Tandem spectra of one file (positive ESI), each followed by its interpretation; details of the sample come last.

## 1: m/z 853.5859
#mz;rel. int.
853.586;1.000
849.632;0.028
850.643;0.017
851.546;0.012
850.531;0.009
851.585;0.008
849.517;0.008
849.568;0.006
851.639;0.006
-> Ion formula probably C42H86NaO15+. Another ion of the same compound would help confirm this. Elutes at 6.8 min.

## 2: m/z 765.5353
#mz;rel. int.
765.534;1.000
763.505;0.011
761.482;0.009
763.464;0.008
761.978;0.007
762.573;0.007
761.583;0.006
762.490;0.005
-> Ion formula probably C38H78NaO13+. Another ion of the same compound would help confirm this. Elutes at 6.9 min.

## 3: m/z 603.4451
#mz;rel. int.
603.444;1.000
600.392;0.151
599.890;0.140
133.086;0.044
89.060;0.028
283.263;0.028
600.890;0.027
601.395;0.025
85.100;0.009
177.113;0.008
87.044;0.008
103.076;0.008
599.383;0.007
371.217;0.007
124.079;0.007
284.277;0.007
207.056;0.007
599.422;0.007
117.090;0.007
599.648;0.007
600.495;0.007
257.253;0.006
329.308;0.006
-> Small ions: 133.086 C6H13O3+, 89.060 C4H9O2+, 85.100 C6H13+. Often a marker: 133.086 (polyethylene glycol unit), 89.060 (polyethylene glycol unit); isomers are possible. Elutes at 6.9 min.

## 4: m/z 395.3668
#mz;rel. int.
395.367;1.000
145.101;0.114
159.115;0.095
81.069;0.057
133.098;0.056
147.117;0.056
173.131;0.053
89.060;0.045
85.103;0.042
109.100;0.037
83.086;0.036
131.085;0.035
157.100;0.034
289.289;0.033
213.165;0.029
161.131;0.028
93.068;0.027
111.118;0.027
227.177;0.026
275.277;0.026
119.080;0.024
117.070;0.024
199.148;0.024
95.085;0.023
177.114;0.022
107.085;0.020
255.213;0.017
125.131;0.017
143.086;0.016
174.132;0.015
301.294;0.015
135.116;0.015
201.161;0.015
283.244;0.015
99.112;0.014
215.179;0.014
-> The ion is C29H47+. This scan alone may not settle the call. Elutes at 6.9 min.

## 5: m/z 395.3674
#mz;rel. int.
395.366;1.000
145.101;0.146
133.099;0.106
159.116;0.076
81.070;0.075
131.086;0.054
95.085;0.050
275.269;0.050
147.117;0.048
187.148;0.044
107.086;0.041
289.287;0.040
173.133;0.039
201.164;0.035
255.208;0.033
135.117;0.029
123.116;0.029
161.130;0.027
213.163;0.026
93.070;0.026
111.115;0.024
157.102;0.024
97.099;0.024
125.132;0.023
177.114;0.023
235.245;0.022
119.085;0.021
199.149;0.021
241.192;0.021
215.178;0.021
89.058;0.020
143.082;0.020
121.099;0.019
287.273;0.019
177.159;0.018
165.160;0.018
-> Ion formula probably C29H47+. Likely class: Steroids and steroid derivatives. Estimated probability 0.88. Elutes at 6.9 min.
Structure candidates, most likely first: Ikshusterol, CCC(CCC(C)C1CCC2C3C(O)C=C4CC(O)CCC4(C)C3CCC12C)C(C)C as [M+H-2H2O]+ (0.19); Stigmast-4-ene-3,6-diol, CCC(CCC(C)C1CCC2C3CC(O)C4=CC(O)CCC4(C)C3CCC12C)C(C)C as [M+H-2H2O]+ (0.04); CCC(CCC(C)C1CCC2C3C=CC4=CC=CCC4(C)C3CCC12C)C(C)C as [M+H]+ (0.04); not listed (0.73)

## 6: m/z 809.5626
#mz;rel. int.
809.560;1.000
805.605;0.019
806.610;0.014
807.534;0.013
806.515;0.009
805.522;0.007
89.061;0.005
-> Ion formula probably C40H82NaO14+. Another ion of the same compound would help confirm this. Elutes at 6.9 min.

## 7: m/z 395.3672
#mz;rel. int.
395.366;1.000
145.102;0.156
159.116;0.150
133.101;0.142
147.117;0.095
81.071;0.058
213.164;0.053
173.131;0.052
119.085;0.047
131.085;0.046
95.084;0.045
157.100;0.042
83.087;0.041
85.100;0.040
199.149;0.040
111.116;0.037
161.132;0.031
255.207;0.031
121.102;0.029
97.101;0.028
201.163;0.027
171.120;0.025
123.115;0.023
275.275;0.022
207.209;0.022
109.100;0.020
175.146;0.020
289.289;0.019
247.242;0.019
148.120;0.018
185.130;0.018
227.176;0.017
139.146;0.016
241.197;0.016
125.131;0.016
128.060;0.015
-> Ion formula probably C29H47+. Likely class: Steroids and steroid derivatives. Estimated probability 0.88. Elutes at 7.0 min.
Structure candidates, most likely first: Ikshusterol, CCC(CCC(C)C1CCC2C3C(O)C=C4CC(O)CCC4(C)C3CCC12C)C(C)C as [M+H-2H2O]+ (0.19); Stigmast-4-ene-3,6-diol, CCC(CCC(C)C1CCC2C3CC(O)C4=CC(O)CCC4(C)C3CCC12C)C(C)C as [M+H-2H2O]+ (0.04); CCC(CCC(C)C1CCC2C3C=CC4=CC=CCC4(C)C3CCC12C)C(C)C as [M+H]+ (0.04); not listed (0.73)

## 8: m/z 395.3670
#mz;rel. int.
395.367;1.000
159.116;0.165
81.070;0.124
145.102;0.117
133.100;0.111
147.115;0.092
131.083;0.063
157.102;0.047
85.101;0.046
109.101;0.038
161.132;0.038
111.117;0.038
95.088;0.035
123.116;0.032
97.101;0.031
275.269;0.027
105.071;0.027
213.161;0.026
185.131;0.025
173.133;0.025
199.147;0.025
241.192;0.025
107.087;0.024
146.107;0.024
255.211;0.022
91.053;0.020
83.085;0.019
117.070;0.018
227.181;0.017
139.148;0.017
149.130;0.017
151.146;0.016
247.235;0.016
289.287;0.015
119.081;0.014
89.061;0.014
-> The ion is C29H47+. This scan alone may not settle the call. Estimated probability 0.93. Elutes at 7.0 min.

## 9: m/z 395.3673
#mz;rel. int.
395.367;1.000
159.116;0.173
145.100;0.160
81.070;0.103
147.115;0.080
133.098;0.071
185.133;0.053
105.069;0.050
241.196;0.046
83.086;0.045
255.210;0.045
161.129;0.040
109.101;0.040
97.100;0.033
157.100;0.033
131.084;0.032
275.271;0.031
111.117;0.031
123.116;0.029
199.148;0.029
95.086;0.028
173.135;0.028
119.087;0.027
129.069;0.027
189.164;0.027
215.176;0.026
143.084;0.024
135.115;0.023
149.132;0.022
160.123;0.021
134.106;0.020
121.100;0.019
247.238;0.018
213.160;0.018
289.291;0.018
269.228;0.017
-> Ion formula probably C29H47+. Likely class: Steroids and steroid derivatives. Estimated probability 0.88. Elutes at 7.0 min.
Structure candidates, most likely first: Ikshusterol, CCC(CCC(C)C1CCC2C3C(O)C=C4CC(O)CCC4(C)C3CCC12C)C(C)C as [M+H-2H2O]+ (0.19); Stigmast-4-ene-3,6-diol, CCC(CCC(C)C1CCC2C3CC(O)C4=CC(O)CCC4(C)C3CCC12C)C(C)C as [M+H-2H2O]+ (0.04); CCC(CCC(C)C1CCC2C3C=CC4=CC=CCC4(C)C3CCC12C)C(C)C as [M+H]+ (0.04); not listed (0.73)

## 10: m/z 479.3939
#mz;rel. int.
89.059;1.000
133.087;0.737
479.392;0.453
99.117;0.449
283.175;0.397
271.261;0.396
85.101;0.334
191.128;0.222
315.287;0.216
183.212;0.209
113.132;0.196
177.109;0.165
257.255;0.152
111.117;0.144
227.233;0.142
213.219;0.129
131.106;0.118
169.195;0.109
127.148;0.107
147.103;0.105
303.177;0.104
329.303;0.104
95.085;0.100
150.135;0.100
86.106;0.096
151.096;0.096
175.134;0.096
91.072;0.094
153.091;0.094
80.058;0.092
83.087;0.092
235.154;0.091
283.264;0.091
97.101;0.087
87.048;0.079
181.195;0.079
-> C26H55O7+; most likely C26H54O7 as [M+H]+. No structure assigned. This scan alone may not settle the call. Estimated probability 0.74. Elutes at 7.0 min.
Structure candidates for C26H54O7 [M+H]+, most likely first: 3,6,9,12,15,18-Hexaoxadotriacontan-1-ol, CCCCCCCCCCCCCCOCCOCCOCCOCCOCCOCCO (0.28); CCCCCCCCCCOCCOCCOCCOCCOCCOCCCCCCO (0.03); not listed (0.69)

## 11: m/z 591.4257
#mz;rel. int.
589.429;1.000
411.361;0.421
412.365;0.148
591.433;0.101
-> Precursor loses C6H12O6 to 411.361. C35H59O7+; most likely C35H58O7 as [M+H]+. No structure assigned. Much of the strong signal is not assigned to this ion. Elutes at 7.1 min.

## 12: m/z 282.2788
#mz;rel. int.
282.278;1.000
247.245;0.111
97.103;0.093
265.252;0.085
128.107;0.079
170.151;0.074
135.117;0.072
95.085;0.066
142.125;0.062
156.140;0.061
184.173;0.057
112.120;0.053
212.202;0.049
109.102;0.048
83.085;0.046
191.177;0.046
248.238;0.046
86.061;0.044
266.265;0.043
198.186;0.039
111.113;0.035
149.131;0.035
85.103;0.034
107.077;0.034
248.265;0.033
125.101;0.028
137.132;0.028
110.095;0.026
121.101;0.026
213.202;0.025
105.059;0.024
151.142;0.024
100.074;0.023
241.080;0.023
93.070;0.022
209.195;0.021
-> Precursor loses NH3 to 265.252. The ion is C18H36NO+. Elutes at 7.1 min.

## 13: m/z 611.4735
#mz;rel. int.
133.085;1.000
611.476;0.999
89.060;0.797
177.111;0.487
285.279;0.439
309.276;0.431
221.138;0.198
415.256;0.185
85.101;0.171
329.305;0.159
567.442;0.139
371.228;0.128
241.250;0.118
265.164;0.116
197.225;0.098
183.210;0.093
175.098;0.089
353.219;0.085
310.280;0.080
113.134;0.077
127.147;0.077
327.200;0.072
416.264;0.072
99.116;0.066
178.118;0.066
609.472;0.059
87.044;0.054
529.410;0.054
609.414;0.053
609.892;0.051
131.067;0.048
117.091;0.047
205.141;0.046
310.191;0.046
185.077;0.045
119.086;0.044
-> Small ions: 127.147 C9H19+, 89.060 C4H9O2+, 85.101 C6H13+. Often a marker: 89.060 (polyethylene glycol unit); isomers are possible. Elutes at 7.1 min.

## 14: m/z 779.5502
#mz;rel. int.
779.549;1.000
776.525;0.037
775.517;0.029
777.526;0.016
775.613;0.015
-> Ion formula probably C39H80NaO13+. Another ion of the same compound would help confirm this. Elutes at 7.1 min.

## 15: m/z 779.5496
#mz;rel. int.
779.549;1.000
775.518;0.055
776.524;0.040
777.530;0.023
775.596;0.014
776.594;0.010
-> Ion formula probably C39H80NaO13+. Another ion of the same compound would help confirm this. Elutes at 7.1 min.
